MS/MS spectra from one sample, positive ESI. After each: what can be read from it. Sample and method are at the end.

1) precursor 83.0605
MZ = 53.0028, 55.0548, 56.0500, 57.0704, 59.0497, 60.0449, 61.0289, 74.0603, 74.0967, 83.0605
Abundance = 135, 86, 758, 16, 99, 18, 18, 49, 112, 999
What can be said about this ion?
Likely formula C4H6N2 ([M+H]+, ion C4H7N2+). Confidence 0.89. RT 3.7 min.
Candidates for C4H6N2 [M+H]+, with the chance of each: Fomepizole, Cc1cn[nH]c1 (0.42); 4-methylimidazole, Cc1cnc[nH]1 (0.08); other (0.50)
Annotated peaks: 83.0605 = C4H7N2+ (precursor); 56.0500 = C3H6N+ loss of HCN

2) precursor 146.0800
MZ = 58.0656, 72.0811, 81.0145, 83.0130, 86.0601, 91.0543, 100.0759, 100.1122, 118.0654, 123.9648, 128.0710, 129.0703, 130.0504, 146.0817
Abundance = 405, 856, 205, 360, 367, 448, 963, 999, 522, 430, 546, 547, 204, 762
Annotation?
Likely formula C6H11NO3 ([M+H]+, ion C6H12NO3+). Confidence 0.77. RT 3.7 min.
Annotated peaks: 146.0817 = C6H12NO3+ (precursor); 130.0504 = C5H8NO3+ loss of CH4; 128.0710 = C6H10NO2+ loss of H2O; 100.0759 = C5H10NO+ loss of CH2O2; 86.0601 = C4H8NO+ loss of C2H4O2; 83.0130 = C4H3O2+ loss of C2H9NO; 72.0811 = C4H10N+ loss of C2H2O3; 58.0656 = C3H8N+ loss of C3H4O3

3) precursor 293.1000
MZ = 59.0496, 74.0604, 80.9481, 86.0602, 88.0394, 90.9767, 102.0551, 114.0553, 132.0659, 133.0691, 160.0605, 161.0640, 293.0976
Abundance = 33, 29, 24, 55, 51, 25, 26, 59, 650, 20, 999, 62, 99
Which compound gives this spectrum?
Fragments with one fitting formula: 160.0605 C6H10NO4+, 132.0659 C5H10NO3+, 114.0553 C5H8NO2+, 88.0394 C3H6NO2+, 86.0602 C4H8NO+. Formula: undetermined. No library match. RT 3.8 min.

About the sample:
Sample origin: Mus musculus
MS platform: Q Exactive
Time: 10 weeks
Material: blood plasma
Data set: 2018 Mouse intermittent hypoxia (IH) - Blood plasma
